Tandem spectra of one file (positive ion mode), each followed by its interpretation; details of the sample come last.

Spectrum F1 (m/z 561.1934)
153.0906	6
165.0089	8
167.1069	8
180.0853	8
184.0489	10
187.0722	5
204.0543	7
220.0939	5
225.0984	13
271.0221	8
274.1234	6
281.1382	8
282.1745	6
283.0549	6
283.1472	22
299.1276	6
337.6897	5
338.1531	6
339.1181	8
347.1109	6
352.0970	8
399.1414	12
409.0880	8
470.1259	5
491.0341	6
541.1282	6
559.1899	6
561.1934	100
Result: Tentative composition C26H34NaO12+. This ion alone may not settle the call. RT 2.3 min.

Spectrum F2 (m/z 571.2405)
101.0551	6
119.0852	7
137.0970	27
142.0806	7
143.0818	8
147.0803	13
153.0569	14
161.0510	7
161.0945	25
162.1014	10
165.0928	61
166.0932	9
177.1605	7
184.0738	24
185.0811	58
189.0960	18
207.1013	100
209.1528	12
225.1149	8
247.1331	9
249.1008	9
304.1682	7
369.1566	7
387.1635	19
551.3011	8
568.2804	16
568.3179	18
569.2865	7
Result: Tentative composition C27H39O13+. A better scan would help confirm this. RT 3.5 min.

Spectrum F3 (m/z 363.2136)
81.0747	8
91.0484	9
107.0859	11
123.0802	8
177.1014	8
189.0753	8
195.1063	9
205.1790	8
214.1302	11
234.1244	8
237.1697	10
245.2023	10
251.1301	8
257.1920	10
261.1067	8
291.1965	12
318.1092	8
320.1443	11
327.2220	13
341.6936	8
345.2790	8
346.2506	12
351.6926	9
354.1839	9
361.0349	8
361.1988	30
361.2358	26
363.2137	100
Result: By mass alone: 123.0802 C8H11O+, 107.0859 C8H11+. RT 4.3 min.

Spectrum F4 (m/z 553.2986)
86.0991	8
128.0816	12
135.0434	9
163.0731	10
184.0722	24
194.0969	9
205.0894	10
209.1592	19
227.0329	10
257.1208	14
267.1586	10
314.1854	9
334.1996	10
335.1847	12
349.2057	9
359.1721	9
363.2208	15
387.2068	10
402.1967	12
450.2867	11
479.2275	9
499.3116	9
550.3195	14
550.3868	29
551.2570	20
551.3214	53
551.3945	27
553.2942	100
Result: By mass alone: 128.0816 C5H10N3O+. RT 4.4 min.

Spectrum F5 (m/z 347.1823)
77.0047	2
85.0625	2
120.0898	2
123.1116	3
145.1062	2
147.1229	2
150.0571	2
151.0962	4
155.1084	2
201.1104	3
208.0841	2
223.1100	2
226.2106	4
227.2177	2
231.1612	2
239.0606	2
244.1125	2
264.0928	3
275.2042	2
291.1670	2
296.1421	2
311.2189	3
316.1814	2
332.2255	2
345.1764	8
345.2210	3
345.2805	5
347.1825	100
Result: Not annotated. RT 4.5 min.

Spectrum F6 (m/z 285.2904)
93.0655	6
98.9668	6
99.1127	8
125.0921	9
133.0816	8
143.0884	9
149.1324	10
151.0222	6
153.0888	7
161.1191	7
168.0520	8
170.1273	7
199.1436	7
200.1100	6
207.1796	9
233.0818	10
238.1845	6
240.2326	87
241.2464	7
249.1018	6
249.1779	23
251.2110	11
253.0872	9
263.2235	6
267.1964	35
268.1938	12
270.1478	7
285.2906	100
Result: Tentative composition C17H37N2O+. RT 4.6 min.

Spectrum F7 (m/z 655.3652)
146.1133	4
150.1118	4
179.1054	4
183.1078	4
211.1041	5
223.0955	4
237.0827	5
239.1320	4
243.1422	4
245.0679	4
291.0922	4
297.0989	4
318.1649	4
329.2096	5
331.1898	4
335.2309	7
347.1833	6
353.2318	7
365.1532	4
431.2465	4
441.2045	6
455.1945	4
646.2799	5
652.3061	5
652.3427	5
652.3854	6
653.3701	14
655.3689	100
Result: By mass alone: 150.1118 C6H16NO3+. RT 4.7 min.

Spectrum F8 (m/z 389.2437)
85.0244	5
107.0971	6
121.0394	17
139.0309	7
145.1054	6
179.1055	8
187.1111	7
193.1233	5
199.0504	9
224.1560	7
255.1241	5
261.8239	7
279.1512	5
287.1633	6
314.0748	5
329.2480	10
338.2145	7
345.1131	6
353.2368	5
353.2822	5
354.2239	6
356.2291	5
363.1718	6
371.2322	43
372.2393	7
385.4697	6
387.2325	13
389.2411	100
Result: Tentative composition C22H33N2O4+. RT 4.7 min.
Annotated peaks: 389.2411: C22H33N2O4+ (precursor); 372.2393: C22H32N2O3+•; 371.2322: C22H31N2O3+ (loss of H2O); 287.1633: C18H23O3+; 255.1241: C16H17NO2+•; 224.1560: C17H20+•; 199.0504: C11H7N2O2+; 187.1111: C13H15O+; 179.1055: C11H15O2+; 121.0394: C6H5N2O+

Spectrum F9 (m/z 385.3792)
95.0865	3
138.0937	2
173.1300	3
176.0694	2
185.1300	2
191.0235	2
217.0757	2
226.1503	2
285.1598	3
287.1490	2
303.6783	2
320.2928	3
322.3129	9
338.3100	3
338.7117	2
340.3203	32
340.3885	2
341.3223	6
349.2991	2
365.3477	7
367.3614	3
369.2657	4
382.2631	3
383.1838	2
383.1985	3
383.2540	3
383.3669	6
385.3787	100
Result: Neutral losses: C2H7N to 340.3203. RT 4.9 min.

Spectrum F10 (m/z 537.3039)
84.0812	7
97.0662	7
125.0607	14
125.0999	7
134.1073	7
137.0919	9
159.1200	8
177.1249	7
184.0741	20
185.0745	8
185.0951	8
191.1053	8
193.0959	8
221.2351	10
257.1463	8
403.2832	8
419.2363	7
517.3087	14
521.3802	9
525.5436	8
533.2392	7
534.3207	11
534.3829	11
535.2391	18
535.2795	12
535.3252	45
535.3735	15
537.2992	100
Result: By mass alone: 84.0812 C5H10N+. RT 4.9 min.

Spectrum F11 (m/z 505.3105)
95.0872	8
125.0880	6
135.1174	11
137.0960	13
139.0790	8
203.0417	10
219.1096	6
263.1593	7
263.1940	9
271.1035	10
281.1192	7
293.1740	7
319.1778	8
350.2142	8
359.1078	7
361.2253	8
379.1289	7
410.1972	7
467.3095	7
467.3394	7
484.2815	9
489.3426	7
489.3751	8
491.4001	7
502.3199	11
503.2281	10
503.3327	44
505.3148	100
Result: By mass alone: 137.0960 C9H13O+. RT 5.1 min.

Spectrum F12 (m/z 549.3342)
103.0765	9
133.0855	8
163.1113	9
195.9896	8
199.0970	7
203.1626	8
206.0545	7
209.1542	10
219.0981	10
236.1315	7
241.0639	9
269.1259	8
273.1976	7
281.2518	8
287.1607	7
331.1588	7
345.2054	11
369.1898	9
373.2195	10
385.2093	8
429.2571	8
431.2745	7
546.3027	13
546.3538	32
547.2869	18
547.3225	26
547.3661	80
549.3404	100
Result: By mass alone: 163.1113 C11H15O+, 133.0855 C6H13O3+. RT 5.2 min.

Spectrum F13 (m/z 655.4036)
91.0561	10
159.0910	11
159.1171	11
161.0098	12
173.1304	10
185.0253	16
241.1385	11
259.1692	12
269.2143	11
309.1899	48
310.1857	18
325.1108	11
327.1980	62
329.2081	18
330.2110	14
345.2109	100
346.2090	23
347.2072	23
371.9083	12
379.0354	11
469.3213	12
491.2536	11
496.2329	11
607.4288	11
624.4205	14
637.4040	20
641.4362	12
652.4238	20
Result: By mass alone: 159.1171 C12H15+, 159.0910 C10H11N2+. RT 5.6 min.

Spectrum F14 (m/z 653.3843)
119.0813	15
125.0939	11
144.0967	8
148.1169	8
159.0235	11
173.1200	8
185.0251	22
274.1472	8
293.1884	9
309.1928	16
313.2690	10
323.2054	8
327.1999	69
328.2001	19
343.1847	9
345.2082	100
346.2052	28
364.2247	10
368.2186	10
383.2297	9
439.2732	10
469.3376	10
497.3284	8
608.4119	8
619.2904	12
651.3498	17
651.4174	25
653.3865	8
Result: By mass alone: 119.0813 C4H11N2O2+. RT 5.6 min.

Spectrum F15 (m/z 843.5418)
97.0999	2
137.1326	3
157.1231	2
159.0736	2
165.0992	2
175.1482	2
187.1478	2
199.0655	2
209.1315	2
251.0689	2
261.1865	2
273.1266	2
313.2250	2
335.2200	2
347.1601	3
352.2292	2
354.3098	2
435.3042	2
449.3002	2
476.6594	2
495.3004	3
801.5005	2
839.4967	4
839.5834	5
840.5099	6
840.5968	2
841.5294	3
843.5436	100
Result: By mass alone: 137.1326 C10H17+. RT 5.7 min.

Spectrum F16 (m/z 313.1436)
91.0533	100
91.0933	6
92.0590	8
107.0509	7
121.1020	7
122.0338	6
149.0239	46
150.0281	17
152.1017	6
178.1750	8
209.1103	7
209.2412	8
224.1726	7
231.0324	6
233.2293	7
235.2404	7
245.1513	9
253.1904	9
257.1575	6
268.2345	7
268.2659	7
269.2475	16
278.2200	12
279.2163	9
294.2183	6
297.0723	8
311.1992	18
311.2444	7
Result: Tentatively Benzyl butyl phthalate, CCCCOC(=O)c1ccccc1C(=O)OCc1ccccc1 or a related isomer (C19H20O4, [M+H]+). RT 6.0 min.
Annotated peaks: 149.0239: C8H5O3+; 121.1020: C9H13+; 91.0533: C7H7+
Candidates for C19H20O4 [M+H]+, with the chance of each: Benzyl butyl phthalate, CCCCOC(=O)c1ccccc1C(=O)OCc1ccccc1 0.58; other 0.42

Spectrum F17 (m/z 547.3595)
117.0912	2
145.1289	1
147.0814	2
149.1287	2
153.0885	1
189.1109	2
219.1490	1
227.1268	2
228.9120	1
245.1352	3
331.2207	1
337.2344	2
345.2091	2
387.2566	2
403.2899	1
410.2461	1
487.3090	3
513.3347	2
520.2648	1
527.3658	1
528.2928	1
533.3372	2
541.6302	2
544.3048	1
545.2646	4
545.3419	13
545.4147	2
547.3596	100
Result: By mass alone: 117.0912 C6H13O2+. RT 6.1 min.

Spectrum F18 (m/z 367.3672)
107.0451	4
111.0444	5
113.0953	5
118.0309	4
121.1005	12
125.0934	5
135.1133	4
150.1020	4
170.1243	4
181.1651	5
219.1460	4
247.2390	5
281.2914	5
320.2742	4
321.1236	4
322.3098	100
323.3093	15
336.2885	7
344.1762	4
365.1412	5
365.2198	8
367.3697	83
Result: C23H47N2O+; most likely C23H46N2O as [M+H]+. No structure assigned. Class: Fatty Acyls. RT 6.2 min.
Annotated peaks: 367.3697: C23H47N2O+ (precursor); 322.3098: C21H40NO+ (loss of C2H7N); 121.1005: C9H13+; 113.0953: C7H13O+
Candidates for C23H46N2O [M+H]+, with the chance of each: N-[3-(dimethylamino)propyl]octadec-9-enamide, CCCCCCCCC=CCCCCCCCC(=O)NCCCN(C)C 0.30; other 0.70

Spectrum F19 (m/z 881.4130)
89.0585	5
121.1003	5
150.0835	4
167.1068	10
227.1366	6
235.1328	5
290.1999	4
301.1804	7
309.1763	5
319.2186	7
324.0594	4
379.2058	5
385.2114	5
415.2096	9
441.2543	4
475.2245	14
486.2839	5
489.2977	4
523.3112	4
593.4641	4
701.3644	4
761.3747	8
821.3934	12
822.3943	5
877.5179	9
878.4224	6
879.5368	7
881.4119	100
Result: Tentative composition C42H66NaO18+. RT 6.2 min.
Annotated peaks: 881.4119: C42H66NaO18+ (precursor); 761.3747: C40H57O14+; 523.3112: C25H47O11+; 489.2977: C30H42NaO4+; 385.2114: C25H30NaO2+; 379.2058: C28H27O+; 324.0594: C16H13NaO6+•; 301.1804: C19H25O3+; 235.1328: C14H19O3+; 167.1068: C10H15O2+; 121.1003: C9H13+
